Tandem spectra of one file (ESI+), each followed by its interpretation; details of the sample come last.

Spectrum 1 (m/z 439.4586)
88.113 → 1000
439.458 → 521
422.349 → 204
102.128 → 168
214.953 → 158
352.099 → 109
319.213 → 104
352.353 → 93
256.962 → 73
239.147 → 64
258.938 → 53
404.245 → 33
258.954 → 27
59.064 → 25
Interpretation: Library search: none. No confident formula. Fragments with one fitting formula: 102.128 C6H16N+, 88.113 C5H14N+. Eluted at 796 s.

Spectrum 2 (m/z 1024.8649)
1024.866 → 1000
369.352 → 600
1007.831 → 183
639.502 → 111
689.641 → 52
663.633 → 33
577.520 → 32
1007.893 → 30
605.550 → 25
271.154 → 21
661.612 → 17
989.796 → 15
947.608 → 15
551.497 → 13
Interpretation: Tentative composition C63H119KNO6+. This ion alone may not settle the call. Confidence 0.61. Eluted at 695 s.
Peak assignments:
- m/z 1024.866 C63H119KNO6+ precursor
- m/z 663.633 C43H83O4+
- m/z 639.502 C39H70KNO3+•
- m/z 605.550 C39H73O4+
- m/z 577.520 C37H69O4+
- m/z 369.352 C27H45+

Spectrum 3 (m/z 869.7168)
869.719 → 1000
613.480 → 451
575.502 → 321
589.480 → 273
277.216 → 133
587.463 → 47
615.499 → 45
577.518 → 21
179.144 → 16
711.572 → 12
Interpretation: Tentative composition C55H97O7+. Eluted at 555 s.
Peak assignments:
- m/z 869.719 C55H97O7+ precursor
- m/z 615.499 C39H67O5+
- m/z 613.480 C39H65O5+
- m/z 589.480 C37H65O5+
- m/z 577.518 C37H69O4+
- m/z 575.502 C37H67O4+
- m/z 277.216 C18H29O2+

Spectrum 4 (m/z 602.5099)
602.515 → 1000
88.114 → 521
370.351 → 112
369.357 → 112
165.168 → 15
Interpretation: Tentative composition C38H68NO4+. A better scan would help confirm this. Eluted at 582 s.

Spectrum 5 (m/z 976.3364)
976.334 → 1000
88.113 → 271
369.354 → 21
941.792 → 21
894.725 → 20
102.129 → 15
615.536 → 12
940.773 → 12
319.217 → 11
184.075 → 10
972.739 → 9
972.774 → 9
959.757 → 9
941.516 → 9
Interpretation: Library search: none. No confident formula. Fragments with one fitting formula: 102.129 C6H16N+, 88.113 C5H14N+. Eluted at 565 s.

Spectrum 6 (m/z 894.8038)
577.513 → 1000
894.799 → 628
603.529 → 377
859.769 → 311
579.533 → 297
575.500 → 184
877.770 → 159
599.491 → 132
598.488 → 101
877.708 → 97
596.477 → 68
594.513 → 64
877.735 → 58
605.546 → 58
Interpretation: Tentative composition C55H108NO7+. Eluted at 580 s.

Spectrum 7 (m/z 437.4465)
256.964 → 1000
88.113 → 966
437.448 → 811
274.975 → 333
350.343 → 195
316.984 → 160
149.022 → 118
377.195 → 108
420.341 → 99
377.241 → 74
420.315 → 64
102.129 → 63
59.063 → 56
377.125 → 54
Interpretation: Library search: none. No confident formula. Fragments with one fitting formula: 102.129 C6H16N+, 88.113 C5H14N+. Eluted at 734 s.

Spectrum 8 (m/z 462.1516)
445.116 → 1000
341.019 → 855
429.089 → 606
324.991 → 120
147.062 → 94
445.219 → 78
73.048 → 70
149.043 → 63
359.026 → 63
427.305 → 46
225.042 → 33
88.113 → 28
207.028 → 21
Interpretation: Reads as siloxane background ion. Confidence 0.95. Eluted at 1026 s.

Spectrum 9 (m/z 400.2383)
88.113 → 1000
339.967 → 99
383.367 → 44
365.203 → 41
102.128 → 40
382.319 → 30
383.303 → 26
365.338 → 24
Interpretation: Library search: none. Candidate ion formulas, none certain: C26H30N3O+, score 0.29. Fragments with one fitting formula: 88.113 C5H14N+. Eluted at 939 s.

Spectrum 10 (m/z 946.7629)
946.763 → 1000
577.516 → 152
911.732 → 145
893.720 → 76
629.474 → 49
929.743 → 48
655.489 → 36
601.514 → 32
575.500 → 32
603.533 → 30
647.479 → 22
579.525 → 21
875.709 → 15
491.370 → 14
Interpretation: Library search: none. No confident formula. Precursor loses NH3 to 929.743, H2O + NH3 to 911.732. Eluted at 504 s.

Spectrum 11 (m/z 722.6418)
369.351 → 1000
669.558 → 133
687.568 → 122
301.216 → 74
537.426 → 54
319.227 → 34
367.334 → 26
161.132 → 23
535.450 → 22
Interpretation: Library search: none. Candidate ion formulas, none certain: C48H84NO3+, score 0.65. The first would be C48H80O3 as [M+NH4]+. Assuming C48H84NO3+: fragment formulas: 369.351 C27H45+, 301.216 C20H29O2+. Eluted at 503 s.

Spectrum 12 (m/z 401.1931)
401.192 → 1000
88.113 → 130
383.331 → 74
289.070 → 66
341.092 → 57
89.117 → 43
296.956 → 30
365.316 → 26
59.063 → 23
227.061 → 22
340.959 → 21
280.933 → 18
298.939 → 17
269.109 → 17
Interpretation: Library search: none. No confident formula. Fragments with one fitting formula: 88.113 C5H14N+. Eluted at 1009 s.

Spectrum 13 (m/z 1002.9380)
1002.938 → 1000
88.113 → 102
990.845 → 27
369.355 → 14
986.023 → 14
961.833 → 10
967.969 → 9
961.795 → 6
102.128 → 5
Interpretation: Tentative composition C64H124NO6+. A better scan would help confirm this. Confidence 0.77. Eluted at 667 s.

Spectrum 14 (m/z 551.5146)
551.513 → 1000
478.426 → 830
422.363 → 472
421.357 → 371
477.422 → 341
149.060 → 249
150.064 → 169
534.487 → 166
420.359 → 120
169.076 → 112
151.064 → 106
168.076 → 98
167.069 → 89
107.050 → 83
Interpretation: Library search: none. Candidate ion formulas, none certain: C34H67N2O3+, score 0.76. The first would be C34H66N2O3 as [M+H]+. Assuming C34H67N2O3+: peaks explained: 534.487 C34H64NO3+, 478.426 C30H56NO3+, 422.363 C26H48NO3+, 149.060 C9H9O2+, 107.050 C7H7O+. Eluted at 494 s.

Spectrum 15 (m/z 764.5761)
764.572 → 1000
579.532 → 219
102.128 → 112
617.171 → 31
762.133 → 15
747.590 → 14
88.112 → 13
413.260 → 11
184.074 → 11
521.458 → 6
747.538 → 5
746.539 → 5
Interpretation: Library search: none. No confident formula. Fragments with one fitting formula: 102.128 C6H16N+, 88.112 C5H14N+. Eluted at 851 s.

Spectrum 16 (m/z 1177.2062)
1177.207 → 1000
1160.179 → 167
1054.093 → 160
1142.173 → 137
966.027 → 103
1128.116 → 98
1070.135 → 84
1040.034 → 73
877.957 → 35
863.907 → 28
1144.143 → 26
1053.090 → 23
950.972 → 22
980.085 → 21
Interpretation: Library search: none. No confident formula. Precursor loses NH3 to 1160.179, H2O + NH3 to 1142.173. Eluted at 520 s.

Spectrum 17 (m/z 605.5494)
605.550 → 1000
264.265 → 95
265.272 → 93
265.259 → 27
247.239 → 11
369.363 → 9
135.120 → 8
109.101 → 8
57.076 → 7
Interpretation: Tentative composition C39H73O4+. This ion alone may not settle the call. Eluted at 513 s.

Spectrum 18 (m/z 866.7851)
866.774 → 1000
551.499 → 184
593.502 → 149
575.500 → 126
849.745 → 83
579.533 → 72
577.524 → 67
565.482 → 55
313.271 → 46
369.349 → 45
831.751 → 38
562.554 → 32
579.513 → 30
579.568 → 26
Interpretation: The ion is C53H104NO7+. A better scan would help confirm this. Eluted at 596 s.

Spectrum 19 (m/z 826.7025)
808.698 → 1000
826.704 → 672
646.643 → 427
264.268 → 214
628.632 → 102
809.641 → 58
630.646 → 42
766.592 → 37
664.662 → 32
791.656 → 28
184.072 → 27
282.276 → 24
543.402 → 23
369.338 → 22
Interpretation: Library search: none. No confident formula. Precursor loses H2O to 808.698, C6H12O6 to 646.643. Eluted at 516 s.

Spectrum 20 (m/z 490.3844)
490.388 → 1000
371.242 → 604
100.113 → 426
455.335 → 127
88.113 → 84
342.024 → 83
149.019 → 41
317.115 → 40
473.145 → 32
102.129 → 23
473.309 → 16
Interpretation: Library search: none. No confident formula. Fragments with one fitting formula: 100.113 C6H14N+, 88.113 C5H14N+. Eluted at 1058 s.

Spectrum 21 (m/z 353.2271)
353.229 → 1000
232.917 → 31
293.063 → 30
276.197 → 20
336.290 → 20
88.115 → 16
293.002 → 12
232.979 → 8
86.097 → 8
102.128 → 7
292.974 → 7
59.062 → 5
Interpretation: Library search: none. No confident formula. Fragments with one fitting formula: 102.128 C6H16N+, 86.097 C5H12N+. Possible markers: 86.097 (leucine or isoleucine immonium). Eluted at 759 s.

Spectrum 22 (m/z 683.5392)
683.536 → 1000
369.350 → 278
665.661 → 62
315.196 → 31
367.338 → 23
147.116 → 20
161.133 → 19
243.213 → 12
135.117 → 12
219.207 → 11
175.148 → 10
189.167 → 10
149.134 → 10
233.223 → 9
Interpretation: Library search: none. No confident formula. Fragments with one fitting formula: 161.133 C12H17+, 147.116 C11H15+. Eluted at 529 s.

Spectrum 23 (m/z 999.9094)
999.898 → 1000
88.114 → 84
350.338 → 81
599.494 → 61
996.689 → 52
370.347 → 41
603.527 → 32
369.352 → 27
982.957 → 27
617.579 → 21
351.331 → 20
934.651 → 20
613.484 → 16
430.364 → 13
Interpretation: Tentative composition C64H120NO6+. The selected precursor is its M+1 isotope peak. Eluted at 647 s.

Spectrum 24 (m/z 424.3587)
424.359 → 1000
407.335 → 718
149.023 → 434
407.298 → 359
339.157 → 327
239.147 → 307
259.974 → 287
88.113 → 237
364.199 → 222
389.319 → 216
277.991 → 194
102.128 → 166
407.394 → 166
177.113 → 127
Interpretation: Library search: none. No confident formula. Precursor loses NH3 to 407.335. Fragments with one fitting formula: 102.128 C6H16N+, 88.113 C5H14N+. Eluted at 981 s.

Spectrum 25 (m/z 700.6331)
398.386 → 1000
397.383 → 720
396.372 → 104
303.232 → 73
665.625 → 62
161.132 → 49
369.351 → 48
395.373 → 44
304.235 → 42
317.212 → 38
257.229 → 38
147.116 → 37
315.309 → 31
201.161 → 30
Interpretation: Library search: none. Candidate ion formulas, none certain: C44H82N3O3+, score 0.39. Eluted at 574 s.

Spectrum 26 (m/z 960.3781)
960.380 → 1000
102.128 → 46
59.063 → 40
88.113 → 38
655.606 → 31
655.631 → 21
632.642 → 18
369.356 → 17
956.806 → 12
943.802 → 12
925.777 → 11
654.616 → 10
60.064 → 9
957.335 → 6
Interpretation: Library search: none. No confident formula. Fragments with one fitting formula: 102.128 C6H16N+, 88.113 C5H14N+. Eluted at 631 s.

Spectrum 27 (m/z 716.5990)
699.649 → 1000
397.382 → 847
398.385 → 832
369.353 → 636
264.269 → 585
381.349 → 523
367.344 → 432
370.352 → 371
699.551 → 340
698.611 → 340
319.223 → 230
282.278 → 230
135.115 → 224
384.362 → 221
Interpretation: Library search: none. No confident formula. Eluted at 533 s.

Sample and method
Method: reversed phase LC-QTOF
Run type: pooled QC
Project: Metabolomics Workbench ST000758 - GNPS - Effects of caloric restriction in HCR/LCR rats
